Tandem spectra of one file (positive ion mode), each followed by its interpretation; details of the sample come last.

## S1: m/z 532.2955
strong (>30%): 117.0540 [C5H9O3+]
medium (5-30%): 532.2902 [C22H46NO13+ (precursor)] 161.0804 [C7H13O4+]
weak (<5%): 514.2164 59.0490 [C3H7O+] 426.2630 472.1908 190.0950 261.1297 388.8584 122.9116 89.0595 251.1818 338.1004 293.7454 267.9583 480.8710 183.1300 516.4257 486.3585 342.2430 75.9795 395.1650 70.0539 220.2234 331.2053 116.0682 253.7854
Which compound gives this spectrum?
Tentatively COC(=O)COCCOCCOCCOCCOCCOCCOCCOCCOCC(=O)OC or a related isomer (C22H42O13, [M+NH4]+). Likely class: Carboxylic acids and derivatives. This scan alone may not settle the call. Estimated probability 0.51. Retention 307 s.
Chance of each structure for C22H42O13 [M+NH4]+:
COC(=O)COCCOCCOCCOCCOCCOCCOCCOCCOCC(=O)OC (38%)
O=C(O)CCOCCOCCOCCOCCOCCOCCOCCOCCOCCC(=O)O (23%)
something else (39%)

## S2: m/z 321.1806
strong (>30%): 164.0700 [C9H10NO2+] 196.0961 [C10H14NO3+]
medium (5-30%): 138.0908 [C8H12NO+] 152.0700 [C8H10NO2+] 184.0962 [C9H14NO3+]
weak (<5%): 289.1524 261.1066 303.1600 124.0751 289.1128 243.1008 215.1059 150.0545 201.0900 275.1618 275.1236 303.1202 257.1520 243.1364 229.1207 261.1435 233.1151 166.0852 126.0911
Annotation?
Composition C17H25N2O4+; not identified further. This scan alone may not settle the call. Estimated probability 0.95. Retention 311 s.

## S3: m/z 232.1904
strong (>30%): 88.0751 [C4H10NO+] 171.1372 [C10H19O2+] 232.1895 [C12H26NO3+ (precursor)]
medium (5-30%): 220.0300 172.0747 106.0856 [C4H12NO2+] 160.0300 212.0244 188.0254 184.0300 196.0306 192.0198 136.0298 216.0207 208.0292 112.0301 217.0998 148.0301 204.1014
weak (<5%): 230.0357 110.0144 70.0647 [C4H8N+] 226.0401 86.0146 150.0457 206.0351 134.0142 186.0897
Best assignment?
C12H26NO3+; most likely C12H25NO3 as [M+H]+. No structure assigned. This scan alone may not settle the call. Estimated probability 0.88. Retention 315 s.
Chance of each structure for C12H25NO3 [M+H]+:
N,N-bis(2-hydroxyethyl)octanamide, CCCCCCCC(=O)N(CCO)CCO (35%)
something else (65%)

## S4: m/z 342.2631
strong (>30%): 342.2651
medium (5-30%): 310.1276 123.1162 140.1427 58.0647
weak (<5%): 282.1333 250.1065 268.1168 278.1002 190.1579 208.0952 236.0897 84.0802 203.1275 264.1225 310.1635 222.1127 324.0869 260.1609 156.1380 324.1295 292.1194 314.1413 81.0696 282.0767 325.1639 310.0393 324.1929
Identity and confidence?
By mass alone: 156.1380 C9H18NO+, 140.1427 C9H18N+, 123.1162 C9H15+, 84.0802 C5H10N+, 81.0696 C6H9+, 58.0647 C3H8N+. Retention 318 s.

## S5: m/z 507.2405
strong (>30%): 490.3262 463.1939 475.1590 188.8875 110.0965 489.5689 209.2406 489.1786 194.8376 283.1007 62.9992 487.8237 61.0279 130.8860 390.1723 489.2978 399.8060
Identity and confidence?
Composition C21H40NaO12+; not identified further. This ion alone may not settle the call. Retention 315 s.

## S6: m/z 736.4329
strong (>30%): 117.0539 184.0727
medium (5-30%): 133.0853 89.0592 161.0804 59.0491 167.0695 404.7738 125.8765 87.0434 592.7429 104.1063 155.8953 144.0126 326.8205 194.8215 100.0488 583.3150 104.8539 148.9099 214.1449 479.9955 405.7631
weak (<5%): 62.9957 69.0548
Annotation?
By mass alone: 167.0695 C9H11O3+, 161.0804 C7H13O4+, 133.0853 C6H13O3+, 117.0539 C5H9O3+, 104.1063 C5H14NO+, 89.0592 C4H9O2+, 87.0434 C4H7O2+, 59.0491 C3H7O+. Often a marker: 133.0853 (polyethylene glycol unit), 89.0592 (polyethylene glycol unit); isomers are possible. Retention 335 s.

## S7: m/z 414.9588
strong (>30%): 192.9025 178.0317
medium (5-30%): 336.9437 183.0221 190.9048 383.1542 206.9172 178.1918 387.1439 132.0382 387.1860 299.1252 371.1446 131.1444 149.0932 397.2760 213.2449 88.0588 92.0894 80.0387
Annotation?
Reads as inorganic or metal-containing ion. This scan alone may not settle the call. Estimated probability 0.78. Retention 342 s.

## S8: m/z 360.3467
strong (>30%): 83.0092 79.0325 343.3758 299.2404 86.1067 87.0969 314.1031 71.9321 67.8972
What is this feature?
Ion formula probably C21H46NO3+. Retention 332 s.

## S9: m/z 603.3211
strong (>30%): 117.0540 [C5H9O3+]
medium (5-30%): 481.2167 480.2114 133.0854 [C6H13O3+] 89.0588 [C4H9O2+] 585.2111 59.0488 [C3H7O+] 184.0721 161.0788 203.1040 193.0848 [C11H13O3+]
weak (<5%): 116.0700 149.0587 [C9H9O2+] 444.1049 482.2237 109.0639 149.0950 364.1982 153.0538 99.0430 139.0742 109.8453 571.2292 104.1057 236.1248 241.7776 60.0249 317.1437
What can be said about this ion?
C26H51O15+; most likely C26H50O15 as [M+H]+. No structure assigned. Estimated probability 0.75. Retention 321 s.
Chance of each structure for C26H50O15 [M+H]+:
O=C(O)CCOCCOCCOCCOCCOCCOCCOCCOCCOCCOCCOCCC(=O)O (48%)
COC(=O)COCCOCCOCCOCCOCCOCCOCCOCCOCCOCCOCCC(=O)O (3%)
something else (49%)

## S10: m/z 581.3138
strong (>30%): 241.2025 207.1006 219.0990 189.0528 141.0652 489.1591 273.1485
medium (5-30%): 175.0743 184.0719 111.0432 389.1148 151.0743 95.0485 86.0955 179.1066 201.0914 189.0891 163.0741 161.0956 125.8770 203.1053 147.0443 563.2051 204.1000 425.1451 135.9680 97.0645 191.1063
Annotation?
By mass alone: 141.0652 C6H9N2O2+, 111.0432 C6H7O2+, 97.0645 C6H9O+, 95.0485 C6H7O+. Retention 308 s.

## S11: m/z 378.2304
strong (>30%): 111.1163 [C8H15+] 69.0694 [C5H9+] 119.0156 [C4H7O2S+] 247.1355 [C12H23O3S+]
medium (5-30%): 378.2332 [C18H36NO5S+ (precursor)] 148.0420 [C5H10NO2S+] 129.1270 [C8H17O+] 216.1224 [C10H18NO4+] 161.0988 [C8H17OS+] 258.1510 [C13H24NO2S+] 276.1616 [C13H26NO3S+] 248.0946 [C10H18NO4S+] 360.1839 346.1669 302.1738 198.1118 [C10H16NO3+]
weak (<5%): 346.1318 360.2205 318.1371 86.9894 250.1102 146.0266 262.1459 318.2040 150.0577 114.0543 328.1582 332.1905
Which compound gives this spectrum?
Ion formula probably C18H36NO5S+. Estimated probability 0.53. Retention 365 s.

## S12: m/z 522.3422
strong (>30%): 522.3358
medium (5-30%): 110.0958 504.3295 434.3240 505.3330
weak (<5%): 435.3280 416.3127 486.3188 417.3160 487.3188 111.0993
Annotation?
Losses from the precursor: H2O to 504.3295, 2 H2O to 486.3188. Formula candidates: C29H48NO7+, score 0.93. If C29H48NO7+: main product ions: 504.3295 C29H46NO6+, 486.3188 C29H44NO5+, 434.3240 C26H44NO4+, 416.3127 C26H42NO3+, 110.0958 C7H12N+. Retention 360 s.

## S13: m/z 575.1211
strong (>30%): 575.1162 [C21H28NaO17+ (precursor)] 427.0826 [C16H20NaO12+] 301.0515 [C10H14NaO9+]
medium (5-30%): 297.0558 [C11H14NaO8+] 431.0798 [C17H19O13+] 531.2127 543.2151 445.0906 515.0969 [C19H24NaO15+]
weak (<5%): 241.1214 [C16H17O2+] 536.7854 557.1891 445.1924 557.2771 556.2484 478.4263 178.9113 207.0628 [C9H12NaO4+] 95.0486 [C6H7O+] 308.1523 183.0787 [C13H11O+] 532.6327 68.0613 153.0546 [C8H9O3+] 274.2219 191.8520 255.7121 424.4334
Identity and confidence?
C21H28NaO17+; most likely C21H28O17 as [M+Na]+. No structure assigned. Estimated probability 0.81. Retention 363 s.

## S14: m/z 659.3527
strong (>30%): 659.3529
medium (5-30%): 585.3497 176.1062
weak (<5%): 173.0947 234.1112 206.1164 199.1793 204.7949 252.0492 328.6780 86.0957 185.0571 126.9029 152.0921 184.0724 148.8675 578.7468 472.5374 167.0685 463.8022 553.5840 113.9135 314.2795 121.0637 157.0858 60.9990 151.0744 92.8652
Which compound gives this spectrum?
Losses from the precursor: C2H2O3 to 585.3497. By mass alone: 152.0921 C6H10N5+, 86.0957 C5H12N+. Retention 317 s.

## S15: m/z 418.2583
strong (>30%): 418.2562 [C24H36NO5+ (precursor)] 344.2208 [C21H30NO3+]
weak (<5%): 345.2243 130.0861 135.0807 358.1299 386.1958
Annotation?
Ion formula probably C24H36NO5+. Estimated probability 0.83. Retention 337 s.

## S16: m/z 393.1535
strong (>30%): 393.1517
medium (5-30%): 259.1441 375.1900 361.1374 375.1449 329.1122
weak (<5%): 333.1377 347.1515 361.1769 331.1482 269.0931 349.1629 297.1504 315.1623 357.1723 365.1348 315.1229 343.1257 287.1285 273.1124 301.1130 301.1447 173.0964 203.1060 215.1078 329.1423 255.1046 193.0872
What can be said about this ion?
Composition C20H25O8+; not identified further. This scan alone may not settle the call. Retention 317 s.

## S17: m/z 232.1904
strong (>30%): 106.0856 [C4H12NO2+ (*N(CCO)CCO)] 88.0751 [C4H10NO+] 171.1373 [C10H19O2+] 232.1895 [C12H26NO3+ (precursor)]
medium (5-30%): 214.1793 [C12H24NO2+]
weak (<5%): 70.0646 [C4H8N+] 127.1111 [C8H15O+ (*C(=O)CCCCCCC)] 172.1407 89.0783 107.0890 173.0953 109.1005 57.0695 187.1103 215.1045
Which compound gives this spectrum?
[M+H]+ of C12H25NO3, probably N,N-bis(2-hydroxyethyl)octanamide, CCCCCCCC(=O)N(CCO)CCO. Estimated probability 0.78. Retention 342 s.
Chance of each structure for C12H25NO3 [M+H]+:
N,N-bis(2-hydroxyethyl)octanamide, CCCCCCCC(=O)N(CCO)CCO (78%)
something else (22%)

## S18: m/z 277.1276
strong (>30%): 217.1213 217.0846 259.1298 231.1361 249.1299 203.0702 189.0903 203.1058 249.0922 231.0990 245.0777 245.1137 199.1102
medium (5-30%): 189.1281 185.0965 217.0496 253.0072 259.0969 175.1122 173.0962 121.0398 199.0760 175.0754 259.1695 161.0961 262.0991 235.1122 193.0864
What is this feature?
Ion formula probably C12H21O7+. This scan alone may not settle the call. Retention 363 s.

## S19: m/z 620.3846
strong (>30%): 101.0591 [C5H9O2+] 89.0591 [C4H9O2+] 133.0853 [C6H13O3+]
medium (5-30%): 87.0434 [C4H7O2+] 113.0592 [C6H9O2+] 177.1116 [C8H17O4+] 107.0702 [C4H11O3+] 292.1183 131.0704 [C6H11O3+] 238.0710 175.0966 [C8H15O4+]
weak (<5%): 145.0859 [C7H13O3+] 130.0863
Identity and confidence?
[M+NH4]+ of C27H54O14; best candidate, uncertain: CCOC(=O)CCOCCOCCOCCOCCOCCOCCOCCOCCOCCOCCOCCO. Estimated probability 0.51. Retention 314 s.
Chance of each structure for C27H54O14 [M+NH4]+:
CCOC(=O)CCOCCOCCOCCOCCOCCOCCOCCOCCOCCOCCOCCO (51%)
CCC(=O)OCCOCCOCCOCCOCCOCCOCCOCCOCCOCCOCCOCCO (in silico) (3%)
something else (46%)

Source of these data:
Source given for the study: environmental samples
Acquired on: LTQ Orbitrap Elite
Extract: PPL solid-phase extraction
Setting: surf zone
Method: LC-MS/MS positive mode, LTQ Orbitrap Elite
Site: Border Field
Latitude and longitude as deposited: 32.54 N, 117.13 W
Material: seawater or river water
Dataset: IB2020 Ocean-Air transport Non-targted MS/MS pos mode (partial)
